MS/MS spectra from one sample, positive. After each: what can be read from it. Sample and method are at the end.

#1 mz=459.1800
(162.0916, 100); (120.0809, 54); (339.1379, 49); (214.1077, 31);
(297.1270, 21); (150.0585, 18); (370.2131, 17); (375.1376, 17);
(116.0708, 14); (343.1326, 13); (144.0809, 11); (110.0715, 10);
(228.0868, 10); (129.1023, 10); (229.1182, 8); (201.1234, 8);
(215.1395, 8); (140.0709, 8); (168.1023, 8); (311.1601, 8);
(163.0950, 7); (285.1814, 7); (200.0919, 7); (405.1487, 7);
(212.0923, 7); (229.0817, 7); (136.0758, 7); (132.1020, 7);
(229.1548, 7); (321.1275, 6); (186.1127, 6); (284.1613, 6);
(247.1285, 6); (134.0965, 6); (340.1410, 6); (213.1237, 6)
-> C20H31N2O8S+; most likely C20H30N2O8S as [M+H]+. No structure assigned. Estimated probability 0.86. RT 3.1 min.
Peak assignments: 116.0708: C5H10NO2+; 132.1020: C6H14NO2+; 134.0965: C9H12N+; 140.0709: C7H10NO2+; 144.0809: C10H10N+; 150.0585: C5H12NO2S+; 162.0916: C10H12NO+; 168.1023: C9H14NO2+; 186.1127: C9H16NO3+; 200.0919: C9H14NO4+; 201.1234: C9H17N2O3+; 212.0923: C10H14NO4+; 213.1237: C10H17N2O3+; 214.1077: C10H16NO4+; 215.1395: C10H19N2O3+; 228.0868: C10H14NO5+; 229.0817: C9H13N2O5+; 229.1182: C10H17N2O4+; 229.1548: C11H21N2O3+; 247.1285: C10H19N2O5+; 285.1814: C14H25N2O4+; 297.1270: C14H21N2O3S+; 311.1601: C15H23N2O5+; 321.1275: C16H21N2O3S+; 339.1379: C16H23N2O4S+; 343.1326: C15H23N2O5S+; 375.1376: C19H23N2O4S+ (loss of CH8O4); 405.1487: C20H25N2O5S+ (loss of 3 H2O)

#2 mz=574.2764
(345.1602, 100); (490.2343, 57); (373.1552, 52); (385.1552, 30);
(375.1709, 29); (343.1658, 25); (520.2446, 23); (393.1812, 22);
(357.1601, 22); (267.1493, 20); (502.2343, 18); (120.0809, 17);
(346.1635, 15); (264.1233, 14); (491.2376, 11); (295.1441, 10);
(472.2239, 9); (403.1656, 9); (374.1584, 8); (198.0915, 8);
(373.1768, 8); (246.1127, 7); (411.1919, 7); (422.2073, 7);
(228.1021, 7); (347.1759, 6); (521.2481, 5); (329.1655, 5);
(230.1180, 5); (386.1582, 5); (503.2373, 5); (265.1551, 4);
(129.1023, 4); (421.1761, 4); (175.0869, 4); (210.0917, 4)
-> C29H40N3O9+; most likely C29H39N3O9 as [M+H]+. No structure assigned. RT 3.1 min.

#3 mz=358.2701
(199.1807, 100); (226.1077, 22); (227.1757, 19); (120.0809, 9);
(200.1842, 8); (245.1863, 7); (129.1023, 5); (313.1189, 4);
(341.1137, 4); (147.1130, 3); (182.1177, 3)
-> C18H36N3O4+; most likely C18H35N3O4 as [M+H]+. No structure assigned. Estimated probability 0.94. RT 3.1 min.
Peak assignments: 199.1807: C11H23N2O+; 227.1757: C12H23N2O2+; 245.1863: C12H25N2O3+
Chance of each structure for C18H35N3O4 [M+H]+: Leu-leu-leu, CC(C)CC(N)C(=O)NC(CC(C)C)C(=O)NC(CC(C)C)C(=O)O, p=0.17; Ile-Ile-Ile, CCC(C)C(N)C(=O)NC(C(=O)NC(C(=O)O)C(C)CC)C(C)CC, p=0.03; other, p=0.80

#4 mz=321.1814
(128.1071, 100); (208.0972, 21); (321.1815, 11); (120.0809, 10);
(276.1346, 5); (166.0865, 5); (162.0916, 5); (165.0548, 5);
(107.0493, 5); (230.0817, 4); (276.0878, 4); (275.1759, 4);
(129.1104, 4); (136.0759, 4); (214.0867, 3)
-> C17H25N2O4+; most likely C17H24N2O4 as [M+H]+. No structure assigned. Estimated probability 0.79. RT 3.1 min.
Peak assignments: 107.0493: C7H7O+; 128.1071: C7H14NO+; 162.0916: C10H12NO+; 165.0548: C9H9O3+; 166.0865: C9H12NO2+; 208.0972: C11H14NO3+; 321.1815: precursor

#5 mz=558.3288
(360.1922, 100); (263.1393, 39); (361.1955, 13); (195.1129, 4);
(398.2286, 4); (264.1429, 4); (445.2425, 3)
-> Likely CC(C)C(N)C(=O)NC(C(=O)N1CCCC1C(=O)N1CCCC1C(=O)NC(Cc1ccccc1)C(=O)O)C(C)C or a close isomer (C29H43N5O6, [M+H]+). Estimated probability 0.77. RT 3.1 min.
Peak assignments: 195.1129: C10H15N2O2+; 263.1393: C14H19N2O3+; 360.1922: C19H26N3O4+
Chance of each structure for C29H43N5O6 [M+H]+: CC(C)C(N)C(=O)NC(C(=O)N1CCCC1C(=O)N1CCCC1C(=O)NC(Cc1ccccc1)C(=O)O)C(C)C, p=0.77; other, p=0.23

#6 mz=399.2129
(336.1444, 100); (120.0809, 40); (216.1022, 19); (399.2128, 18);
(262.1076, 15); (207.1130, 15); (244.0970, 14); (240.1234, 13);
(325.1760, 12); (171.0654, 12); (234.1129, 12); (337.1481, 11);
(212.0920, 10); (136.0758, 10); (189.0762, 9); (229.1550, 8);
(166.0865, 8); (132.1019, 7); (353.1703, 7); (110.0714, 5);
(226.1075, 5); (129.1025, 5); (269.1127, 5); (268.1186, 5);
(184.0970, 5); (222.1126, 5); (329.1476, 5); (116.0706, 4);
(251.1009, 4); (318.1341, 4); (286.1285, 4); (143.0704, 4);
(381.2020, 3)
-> Ion formula probably C19H31N2O7+. This scan alone may not settle the call. Estimated probability 0.75. RT 3.2 min.
Peak assignments: 116.0706: C5H10NO2+; 132.1019: C6H14NO2+; 166.0865: C9H12NO2+; 171.0654: C8H11O4+; 184.0970: C9H14NO3+; 189.0762: C8H13O5+; 207.1130: C11H15N2O2+; 212.0920: C10H14NO4+; 216.1022: C13H14NO2+; 222.1126: C12H16NO3+; 226.1075: C11H16NO4+; 229.1550: C11H21N2O3+; 234.1129: C13H16NO3+; 240.1234: C12H18NO4+; 268.1186: C13H18NO5+; 269.1127: C12H17N2O5+; 286.1285: C13H20NO6+; 318.1341: C17H20NO5+ (loss of C2H11NO2); 325.1760: C16H25N2O5+ (loss of C3H6O2); 336.1444: C17H22NO6+ (loss of C2H9NO); 353.1703: C17H25N2O6+ (loss of C2H6O); 399.2128: precursor

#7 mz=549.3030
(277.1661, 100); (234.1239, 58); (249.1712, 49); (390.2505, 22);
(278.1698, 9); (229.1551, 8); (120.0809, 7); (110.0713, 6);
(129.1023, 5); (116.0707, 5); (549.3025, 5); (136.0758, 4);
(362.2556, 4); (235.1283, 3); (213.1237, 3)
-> Ion formula probably C26H41N6O7+. This scan alone may not settle the call. Estimated probability 0.71. RT 3.2 min.
Peak assignments: 110.0713: C5H8N3+; 116.0707: C5H10NO2+; 229.1551: C11H21N2O3+; 234.1239: C12H16N3O2+; 249.1712: C13H21N4O+; 277.1661: C14H21N4O2+; 549.3025: precursor

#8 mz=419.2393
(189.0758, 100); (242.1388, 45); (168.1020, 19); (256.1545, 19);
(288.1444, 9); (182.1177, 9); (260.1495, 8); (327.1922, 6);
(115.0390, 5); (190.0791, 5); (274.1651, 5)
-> Ion formula probably C19H35N2O8+. Estimated probability 0.65. RT 3.2 min.
Peak assignments: 115.0390: C5H7O3+; 168.1020: C9H14NO2+; 182.1177: C10H16NO2+; 189.0758: C8H13O5+; 242.1388: C12H20NO4+; 256.1545: C13H22NO4+; 260.1495: C12H22NO5+; 274.1651: C13H24NO5+; 288.1444: C13H22NO6+; 327.1922: C16H27N2O5+ (loss of C3H8O3)

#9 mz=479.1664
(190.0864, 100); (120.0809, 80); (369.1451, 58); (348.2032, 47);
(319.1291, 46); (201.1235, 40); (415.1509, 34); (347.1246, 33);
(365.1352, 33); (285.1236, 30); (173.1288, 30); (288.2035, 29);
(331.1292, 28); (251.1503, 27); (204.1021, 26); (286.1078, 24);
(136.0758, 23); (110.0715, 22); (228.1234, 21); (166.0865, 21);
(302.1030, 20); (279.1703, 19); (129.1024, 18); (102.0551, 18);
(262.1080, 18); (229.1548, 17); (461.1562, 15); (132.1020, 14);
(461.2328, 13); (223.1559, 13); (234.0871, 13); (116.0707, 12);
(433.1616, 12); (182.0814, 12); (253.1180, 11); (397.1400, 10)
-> Neutral losses: H2O to 461.1562, CH2O2 to 433.1616, CH2O2 + H2O to 415.1509, C5H8O4 to 347.1246. Fragments with one fitting formula: 173.1288 C8H17N2O2+, 132.1020 C6H14NO2+, 116.0707 C5H10NO2+, 110.0715 C5H8N3+, 102.0551 C4H8NO2+. No confident formula. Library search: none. RT 3.2 min.

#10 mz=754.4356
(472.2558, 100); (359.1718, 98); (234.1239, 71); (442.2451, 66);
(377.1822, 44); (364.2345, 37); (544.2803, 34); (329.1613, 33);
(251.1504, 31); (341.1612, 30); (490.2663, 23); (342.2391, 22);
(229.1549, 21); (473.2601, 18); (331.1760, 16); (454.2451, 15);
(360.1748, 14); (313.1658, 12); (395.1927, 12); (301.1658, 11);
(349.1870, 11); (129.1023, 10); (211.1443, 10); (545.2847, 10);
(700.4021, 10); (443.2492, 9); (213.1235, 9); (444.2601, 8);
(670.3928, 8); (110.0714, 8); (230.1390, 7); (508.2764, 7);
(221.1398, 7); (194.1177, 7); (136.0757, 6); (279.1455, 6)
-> Fragments with one fitting formula: 110.0714 C5H8N3+. No confident formula. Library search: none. RT 3.2 min.

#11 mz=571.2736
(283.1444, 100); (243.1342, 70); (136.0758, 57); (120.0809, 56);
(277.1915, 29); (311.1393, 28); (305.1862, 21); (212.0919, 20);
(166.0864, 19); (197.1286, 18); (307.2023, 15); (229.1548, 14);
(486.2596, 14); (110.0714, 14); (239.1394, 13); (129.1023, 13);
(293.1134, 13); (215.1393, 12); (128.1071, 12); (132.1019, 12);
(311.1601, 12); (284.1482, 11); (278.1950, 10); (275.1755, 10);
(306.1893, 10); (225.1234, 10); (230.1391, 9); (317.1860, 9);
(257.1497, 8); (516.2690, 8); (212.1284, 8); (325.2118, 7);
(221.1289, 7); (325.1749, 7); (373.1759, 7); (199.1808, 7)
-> Ion formula probably C29H39N4O8+. This scan alone may not settle the call. Estimated probability 0.66. RT 3.2 min.
Peak assignments: 110.0714: C5H8N3+; 128.1071: C7H14NO+; 132.1019: C6H14NO2+; 166.0864: C9H12NO2+; 197.1286: C10H17N2O2+; 199.1808: C11H23N2O+; 212.0919: C10H14NO4+; 212.1284: C11H18NO3+; 215.1393: C10H19N2O3+; 221.1289: C12H17N2O2+; 225.1234: C11H17N2O3+; 229.1548: C11H21N2O3+; 230.1391: C11H20NO4+; 239.1394: C12H19N2O3+; 243.1342: C11H19N2O4+; 257.1497: C12H21N2O4+; 275.1755: C16H23N2O2+; 277.1915: C16H25N2O2+; 283.1444: C17H19N2O2+; 293.1134: C14H17N2O5+; 305.1862: C17H25N2O3+; 307.2023: C17H27N2O3+; 311.1393: C18H19N2O3+; 311.1601: C15H23N2O5+; 317.1860: C18H25N2O3+; 325.1749: C16H25N2O5+; 325.2118: C17H29N2O4+; 373.1759: C20H25N2O5+; 486.2596: C26H36N3O6+ (loss of C3H3NO2); 516.2690: C27H38N3O7+ (loss of C2HNO)

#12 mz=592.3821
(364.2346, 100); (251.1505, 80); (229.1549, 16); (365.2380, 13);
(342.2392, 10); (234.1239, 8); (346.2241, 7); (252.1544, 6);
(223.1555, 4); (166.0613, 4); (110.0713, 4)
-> Tentatively CCC(C)C(NC(=O)C1CCCN1C(=O)C(Cc1cnc[nH]1)NC(=O)C(CC(C)C)NC(=O)C(N)CC(C)C)C(=O)O or a related isomer (C29H49N7O6, [M+H]+). Class: Polypeptides. Estimated probability 0.52. RT 3.2 min.
Peak assignments: 223.1555: C11H19N4O+; 229.1549: C11H21N2O3+; 234.1239: C12H16N3O2+; 251.1505: C12H19N4O2+; 364.2346: C18H30N5O3+

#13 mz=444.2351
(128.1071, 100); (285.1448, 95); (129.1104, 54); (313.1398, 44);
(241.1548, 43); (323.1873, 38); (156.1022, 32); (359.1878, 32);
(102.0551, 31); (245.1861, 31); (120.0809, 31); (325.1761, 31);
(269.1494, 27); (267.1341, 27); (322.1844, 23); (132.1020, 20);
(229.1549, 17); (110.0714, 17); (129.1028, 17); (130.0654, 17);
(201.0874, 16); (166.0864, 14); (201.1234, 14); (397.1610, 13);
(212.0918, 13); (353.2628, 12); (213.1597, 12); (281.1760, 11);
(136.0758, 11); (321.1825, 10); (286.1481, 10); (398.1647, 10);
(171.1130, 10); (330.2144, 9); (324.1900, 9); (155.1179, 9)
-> C20H34N3O8+; most likely C20H33N3O8 as [M+H]+. No structure assigned. This scan alone may not settle the call. Estimated probability 0.79. RT 3.2 min.
Peak assignments: 102.0551: C4H8NO2+; 110.0714: C5H8N3+; 128.1071: C7H14NO+; 130.0654: C9H8N+; 132.1020: C6H14NO2+; 155.1179: C8H15N2O+; 156.1022: C8H14NO2+; 166.0864: C9H12NO2+; 171.1130: C8H15N2O2+; 201.0874: C8H13N2O4+; 201.1234: C9H17N2O3+; 212.0918: C10H14NO4+; 213.1597: C11H21N2O2+; 229.1549: C11H21N2O3+; 241.1548: C12H21N2O3+; 245.1861: C12H25N2O3+; 267.1341: C13H19N2O4+; 269.1494: C13H21N2O4+; 281.1760: C16H25O4+; 285.1448: C13H21N2O5+; 313.1398: C14H21N2O6+; 321.1825: C17H25N2O4+; 325.1761: C16H25N2O5+

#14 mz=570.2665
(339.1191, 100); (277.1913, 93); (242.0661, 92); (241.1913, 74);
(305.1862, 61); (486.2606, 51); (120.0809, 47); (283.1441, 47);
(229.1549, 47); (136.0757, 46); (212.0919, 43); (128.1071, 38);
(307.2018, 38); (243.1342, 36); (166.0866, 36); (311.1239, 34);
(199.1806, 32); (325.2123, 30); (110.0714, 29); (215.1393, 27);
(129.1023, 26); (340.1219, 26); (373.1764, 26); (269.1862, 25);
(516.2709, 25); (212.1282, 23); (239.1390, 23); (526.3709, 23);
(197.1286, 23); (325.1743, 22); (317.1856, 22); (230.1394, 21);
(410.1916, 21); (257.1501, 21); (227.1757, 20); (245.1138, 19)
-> Ion formula probably C26H40N3O11+. Estimated probability 0.56. RT 3.3 min.
Peak assignments: 110.0714: C5H8N3+; 128.1071: C7H14NO+; 166.0866: C9H12NO2+; 197.1286: C10H17N2O2+; 199.1806: C11H23N2O+; 212.0919: C10H14NO4+; 212.1282: C11H18NO3+; 215.1393: C10H19N2O3+; 227.1757: C12H23N2O2+; 229.1549: C11H21N2O3+; 230.1394: C11H20NO4+; 239.1390: C12H19N2O3+; 241.1913: C13H25N2O2+; 242.0661: C10H12NO6+; 243.1342: C11H19N2O4+; 245.1138: C10H17N2O5+; 257.1501: C12H21N2O4+; 269.1862: C14H25N2O3+; 277.1913: C16H25N2O2+; 283.1441: C17H19N2O2+; 305.1862: C17H25N2O3+; 307.2018: C17H27N2O3+; 311.1239: C14H19N2O6+; 317.1856: C18H25N2O3+; 325.2123: C17H29N2O4+; 339.1191: C15H19N2O7+; 373.1764: C20H25N2O5+; 410.1916: C19H28N3O7+

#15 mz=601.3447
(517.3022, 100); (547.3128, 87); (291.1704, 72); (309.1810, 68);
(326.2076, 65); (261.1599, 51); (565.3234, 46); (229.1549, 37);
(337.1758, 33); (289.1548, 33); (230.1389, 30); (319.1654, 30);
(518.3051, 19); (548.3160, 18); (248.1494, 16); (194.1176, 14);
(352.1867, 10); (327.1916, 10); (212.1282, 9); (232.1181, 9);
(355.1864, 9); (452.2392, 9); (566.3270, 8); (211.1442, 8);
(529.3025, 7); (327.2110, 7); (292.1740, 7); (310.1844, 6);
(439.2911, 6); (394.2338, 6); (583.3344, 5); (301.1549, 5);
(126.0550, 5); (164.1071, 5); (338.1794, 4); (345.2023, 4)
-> C28H49N4O10+; most likely C28H48N4O10 as [M+H]+. No structure assigned. Estimated probability 0.72. RT 3.3 min.
Peak assignments: 126.0550: C6H8NO2+; 164.1071: C10H14NO+; 194.1176: C11H16NO2+; 211.1442: C11H19N2O2+; 212.1282: C11H18NO3+; 229.1549: C11H21N2O3+; 230.1389: C11H20NO4+; 232.1181: C10H18NO5+; 248.1494: C11H22NO5+; 261.1599: C15H21N2O2+; 289.1548: C16H21N2O3+; 291.1704: C16H23N2O3+; 301.1549: C17H21N2O3+; 309.1810: C16H25N2O4+; 319.1654: C17H23N2O4+; 326.2076: C16H28N3O4+; 327.1916: C16H27N2O5+; 337.1758: C17H25N2O5+; 345.2023: C16H29N2O6+; 352.1867: C17H26N3O5+; 355.1864: C17H27N2O6+; 394.2338: C20H32N3O5+; 452.2392: C22H34N3O7+; 547.3128: C28H43N4O7+ (loss of 3 H2O); 565.3234: C28H45N4O8+ (loss of 2 H2O); 583.3344: C28H47N4O9+ (loss of H2O)

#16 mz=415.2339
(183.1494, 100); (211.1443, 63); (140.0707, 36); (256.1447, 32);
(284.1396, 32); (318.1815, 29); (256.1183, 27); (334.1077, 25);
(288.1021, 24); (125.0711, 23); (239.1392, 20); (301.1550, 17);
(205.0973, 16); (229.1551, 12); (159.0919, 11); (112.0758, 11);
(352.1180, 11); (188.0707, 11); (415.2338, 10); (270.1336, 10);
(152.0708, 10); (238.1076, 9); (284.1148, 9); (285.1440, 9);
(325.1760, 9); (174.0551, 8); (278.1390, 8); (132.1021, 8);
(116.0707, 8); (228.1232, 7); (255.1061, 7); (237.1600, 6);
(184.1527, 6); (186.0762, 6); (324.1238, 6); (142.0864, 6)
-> Tentatively CC(C)CC(NC(=O)C1CCCN1)C(=O)NC(Cc1c[nH]c2ccccc12)C(=O)O or a related isomer (C22H30N4O4, [M+H]+). Estimated probability 0.50. RT 3.3 min.
Peak assignments: 112.0758: C6H10NO+; 116.0707: C5H10NO2+; 125.0711: C6H9N2O+; 132.1021: C6H14NO2+; 140.0707: C7H10NO2+; 142.0864: C7H12NO2+; 152.0708: C8H10NO2+; 159.0919: C10H11N2+; 174.0551: C10H8NO2+; 183.1494: C10H19N2O+; 186.0762: C8H12NO4+; 188.0707: C11H10NO2+; 205.0973: C11H13N2O2+; 211.1443: C11H19N2O2+; 228.1232: C11H18NO4+; 229.1551: C11H21N2O3+; 237.1600: C13H21N2O2+; 238.1076: C12H16NO4+; 239.1392: C12H19N2O3+; 256.1447: C15H18N3O+; 278.1390: C15H20NO4+; 284.1396: C16H18N3O2+; 301.1550: C17H21N2O3+; 318.1815: C17H24N3O3+ (loss of C5H7NO); 415.2338: precursor

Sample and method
Organism or sample type: Filimonas sp. YR581
Mass spectrometer: Q Exactive
Study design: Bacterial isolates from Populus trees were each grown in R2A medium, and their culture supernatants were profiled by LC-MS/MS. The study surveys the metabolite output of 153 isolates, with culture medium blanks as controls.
Material: culture supernatant
Extract: methanol-water (1:1)
Method: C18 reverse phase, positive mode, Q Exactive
Strain: Filimonas sp. YR581
Medium: R2A
Study: Populus trees 153 microbial isolates
Tags: Populus tree, Plant-microbiome
MassIVE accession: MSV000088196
